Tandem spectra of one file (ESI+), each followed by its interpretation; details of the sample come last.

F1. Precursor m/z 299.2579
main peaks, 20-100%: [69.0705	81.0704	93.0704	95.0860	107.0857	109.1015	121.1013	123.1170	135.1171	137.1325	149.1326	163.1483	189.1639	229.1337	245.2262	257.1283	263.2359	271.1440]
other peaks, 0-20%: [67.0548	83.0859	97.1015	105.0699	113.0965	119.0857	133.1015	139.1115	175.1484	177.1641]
Precursor loses 3 H2O to 245.2262. Peaks explained: 137.1325 C10H17+, 123.1170 C9H15+, 121.1013 C9H13+, 109.1015 C8H13+, 95.0860 C7H11+, 81.0704 C6H9+. Likely formula C18H34O3 ([M+H]+, ion C18H35O3+). Confidence 0.82. RT 7.2 min.

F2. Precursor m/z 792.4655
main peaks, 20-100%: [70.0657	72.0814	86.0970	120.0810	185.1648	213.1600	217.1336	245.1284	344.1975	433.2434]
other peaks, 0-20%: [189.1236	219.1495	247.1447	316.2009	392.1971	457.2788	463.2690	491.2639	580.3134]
Fragments: 217.1336 C13H17N2O+, 70.0657 C4H8N+. Tentative composition C42H62N7O8+. Confidence 0.53. RT 7.2 min.

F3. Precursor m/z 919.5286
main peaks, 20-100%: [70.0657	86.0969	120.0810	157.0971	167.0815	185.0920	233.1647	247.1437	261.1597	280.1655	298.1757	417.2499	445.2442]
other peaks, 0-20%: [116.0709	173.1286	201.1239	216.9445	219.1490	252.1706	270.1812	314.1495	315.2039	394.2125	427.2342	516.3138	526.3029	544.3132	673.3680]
Low-mass fragments fit 157.0971 C7H13N2O2+, 120.0810 C8H10N+, 116.0709 C5H10NO2+, 86.0969 C5H12N+, 70.0657 C4H8N+. No confident formula. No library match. RT 7.2 min.

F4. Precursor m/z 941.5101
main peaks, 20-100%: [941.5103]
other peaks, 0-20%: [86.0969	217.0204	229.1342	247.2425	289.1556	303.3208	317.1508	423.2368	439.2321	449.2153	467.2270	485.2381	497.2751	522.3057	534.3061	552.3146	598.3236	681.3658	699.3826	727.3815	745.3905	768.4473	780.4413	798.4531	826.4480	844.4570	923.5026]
Precursor loses H2O to 923.5026. Low-mass fragments fit 86.0969 C5H12N+. No confident formula. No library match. RT 7.2 min.

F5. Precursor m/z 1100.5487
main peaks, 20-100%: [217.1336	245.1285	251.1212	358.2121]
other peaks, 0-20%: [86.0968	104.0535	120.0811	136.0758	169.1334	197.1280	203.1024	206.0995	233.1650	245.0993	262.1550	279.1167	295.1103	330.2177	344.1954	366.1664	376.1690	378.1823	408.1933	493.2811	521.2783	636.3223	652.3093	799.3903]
Low-mass fragments fit 136.0758 C8H10NO+, 120.0811 C8H10N+, 86.0968 C5H12N+. No confident formula. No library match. RT 7.2 min.

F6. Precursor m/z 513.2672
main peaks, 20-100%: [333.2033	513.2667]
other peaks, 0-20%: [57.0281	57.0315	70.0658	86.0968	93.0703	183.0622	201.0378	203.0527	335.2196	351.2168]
Main product ions: 351.2168 C20H31O5+, 335.2196 C18H32NaO4+, 203.0527 C6H12NaO6+, 201.0378 C6H10NaO6+. Likely formula C24H42O10 ([M+Na]+, ion C24H42NaO10+). RT 7.2 min.

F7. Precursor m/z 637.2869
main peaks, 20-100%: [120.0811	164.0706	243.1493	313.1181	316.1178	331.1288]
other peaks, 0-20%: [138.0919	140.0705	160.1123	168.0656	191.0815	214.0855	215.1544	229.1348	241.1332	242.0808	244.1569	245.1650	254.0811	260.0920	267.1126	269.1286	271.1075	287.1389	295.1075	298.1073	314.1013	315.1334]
Low-mass fragments fit 168.0656 C8H10NO3+, 160.1123 C11H14N+, 138.0919 C8H12NO+, 120.0811 C8H10N+. No confident formula. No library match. RT 7.3 min.

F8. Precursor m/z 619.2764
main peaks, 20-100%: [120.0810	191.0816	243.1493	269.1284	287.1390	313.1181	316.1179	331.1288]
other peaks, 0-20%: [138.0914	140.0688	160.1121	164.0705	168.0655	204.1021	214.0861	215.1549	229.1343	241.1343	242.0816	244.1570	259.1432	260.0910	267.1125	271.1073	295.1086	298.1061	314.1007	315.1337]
Low-mass fragments fit 168.0655 C8H10NO3+, 160.1121 C11H14N+, 138.0914 C8H12NO+, 120.0810 C8H10N+. No confident formula. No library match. RT 7.3 min.

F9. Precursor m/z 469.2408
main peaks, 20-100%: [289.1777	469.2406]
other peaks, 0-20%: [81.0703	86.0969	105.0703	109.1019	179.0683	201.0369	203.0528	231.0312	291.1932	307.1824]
Precursor loses C6H12O6 to 289.1777. Low-mass fragments fit 109.1019 C8H13+, 105.0703 C8H9+, 86.0969 C5H12N+. No confident formula. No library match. RT 7.4 min.

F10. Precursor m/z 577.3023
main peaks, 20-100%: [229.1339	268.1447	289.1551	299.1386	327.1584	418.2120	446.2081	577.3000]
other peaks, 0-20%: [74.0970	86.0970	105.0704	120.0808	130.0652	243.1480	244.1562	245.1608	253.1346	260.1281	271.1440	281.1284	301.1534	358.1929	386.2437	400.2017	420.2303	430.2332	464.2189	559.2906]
The ion at 289.1551 would be the monomer if this is a proton-bound dimer. Low-mass fragments fit 130.0652 C9H8N+, 120.0808 C8H10N+, 105.0704 C8H9+, 86.0970 C5H12N+, 74.0970 C4H12N+. No confident formula. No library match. RT 7.5 min.

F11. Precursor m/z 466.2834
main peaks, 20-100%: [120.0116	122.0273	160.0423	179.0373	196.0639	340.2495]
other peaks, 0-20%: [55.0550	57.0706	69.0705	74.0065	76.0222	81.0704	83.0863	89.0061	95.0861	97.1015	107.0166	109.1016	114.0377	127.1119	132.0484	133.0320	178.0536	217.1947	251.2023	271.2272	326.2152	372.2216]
Fragments: 196.0639 C6H14NO4S+, 179.0373 C6H11O4S+, 120.0116 C3H6NO2S+. Likely formula C22H43NO7S ([M+H]+, ion C22H44NO7S+). Confidence 0.88. RT 7.5 min.

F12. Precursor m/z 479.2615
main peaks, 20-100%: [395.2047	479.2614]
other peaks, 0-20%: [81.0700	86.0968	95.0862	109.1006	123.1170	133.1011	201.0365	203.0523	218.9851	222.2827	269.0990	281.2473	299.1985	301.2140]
Precursor loses C6H12O6 to 299.1985. Low-mass fragments fit 133.1011 C10H13+, 123.1170 C9H15+, 95.0862 C7H11+, 86.0968 C5H12N+, 81.0700 C6H9+. No confident formula. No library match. RT 7.6 min.

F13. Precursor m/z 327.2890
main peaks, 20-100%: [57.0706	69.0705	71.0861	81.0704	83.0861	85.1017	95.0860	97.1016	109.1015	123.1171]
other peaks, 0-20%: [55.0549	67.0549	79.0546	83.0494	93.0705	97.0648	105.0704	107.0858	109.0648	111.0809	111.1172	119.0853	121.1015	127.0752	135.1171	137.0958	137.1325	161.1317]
Main product ions: 109.1015 C8H13+, 95.0860 C7H11+, 81.0704 C6H9+, 71.0861 C5H11+, 69.0705 C5H9+, 57.0706 C4H9+. Likely formula C20H38O3 ([M+H]+, ion C20H39O3+). Confidence 0.74. RT 7.6 min.
Ranked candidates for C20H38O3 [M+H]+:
- ethyl 8-(3-octyloxiran-2-yl)octanoate, CCCCCCCCC1OC1CCCCCCCC(=O)OCC: 15%
- none of these: 85%

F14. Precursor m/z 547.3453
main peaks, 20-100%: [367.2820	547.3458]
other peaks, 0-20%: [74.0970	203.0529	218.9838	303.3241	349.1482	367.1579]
Precursor loses C6H12O6 to 367.2820. Low-mass fragments fit 74.0970 C4H12N+. No confident formula. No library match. RT 7.6 min.

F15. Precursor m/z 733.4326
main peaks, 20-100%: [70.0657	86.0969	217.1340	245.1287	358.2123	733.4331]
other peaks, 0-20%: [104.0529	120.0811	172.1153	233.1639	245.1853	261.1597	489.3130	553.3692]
Assigned ions: 245.1287 C14H17N2O2+, 217.1340 C13H17N2O+, 86.0969 C5H12N+, 70.0657 C4H8N+. Likely formula C37H60N6O7S ([M+H]+, ion C37H61N6O7S+). Class: Polypeptides. Confidence 0.78. RT 7.6 min.

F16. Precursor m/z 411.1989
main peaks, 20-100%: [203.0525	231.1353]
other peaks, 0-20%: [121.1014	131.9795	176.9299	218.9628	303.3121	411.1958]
Precursor loses C6H12O6 to 231.1353. Main product ions: 231.1353 C13H20NaO2+, 203.0525 C6H12NaO6+. Tentative composition C19H32NaO8+. Confidence 0.74. RT 7.7 min.
Ranked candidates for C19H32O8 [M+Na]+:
- Rehmaionoside C, CC(=O)C=CC1(O)C(C)(C)CCCC1(C)OC1OC(CO)C(O)C(O)C1O: 17%
- CC(=O)CCC1=C(C)C(OC2OC(CO)C(O)C(O)C2O)C(O)CC1(C)C: 8%
- CC1=CC(O)C(O)C(C)(C)C1C=CC(C)OC1OC(CO)C(O)C(O)C1O: 5%
- none of these: 70%

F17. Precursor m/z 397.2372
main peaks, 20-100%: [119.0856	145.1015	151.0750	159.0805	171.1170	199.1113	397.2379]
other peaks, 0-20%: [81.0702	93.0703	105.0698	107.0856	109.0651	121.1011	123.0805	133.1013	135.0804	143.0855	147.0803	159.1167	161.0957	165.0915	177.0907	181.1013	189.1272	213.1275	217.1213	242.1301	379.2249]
Fragments: 171.1170 C13H15+, 159.0805 C11H11O+, 151.0750 C9H11O2+, 145.1015 C11H13+. Likely formula C25H32O4 ([M+H]+, ion C25H33O4+). Class: Prenol lipids. Confidence 0.82. RT 7.8 min.

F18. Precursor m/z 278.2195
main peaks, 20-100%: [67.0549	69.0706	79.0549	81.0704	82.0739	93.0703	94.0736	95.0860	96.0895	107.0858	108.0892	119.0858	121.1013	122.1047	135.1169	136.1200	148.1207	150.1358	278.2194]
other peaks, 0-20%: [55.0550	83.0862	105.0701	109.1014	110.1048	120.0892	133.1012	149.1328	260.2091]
Precursor loses H2O to 260.2091. The ion is C18H29O2+. The selected precursor is its M+1 isotope peak. Confidence 0.98. RT 7.8 min.

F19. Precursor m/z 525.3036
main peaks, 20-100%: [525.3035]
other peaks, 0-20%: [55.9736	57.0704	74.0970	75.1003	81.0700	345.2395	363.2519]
Precursor loses C6H10O5 to 363.2519. Low-mass fragments fit 81.0700 C6H9+, 74.0970 C4H12N+, 57.0704 C4H9+. No confident formula. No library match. RT 7.9 min.

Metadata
Organism or sample type: Chlorogloeopsis fritschii PCC 6912
Mass spectrometer: Q Exactive HF
Preparation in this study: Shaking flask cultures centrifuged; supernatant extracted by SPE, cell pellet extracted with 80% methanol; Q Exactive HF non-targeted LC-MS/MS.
Run details: material: culture supernatant; extract: solid phase extraction; setting: shaking flask culture
Data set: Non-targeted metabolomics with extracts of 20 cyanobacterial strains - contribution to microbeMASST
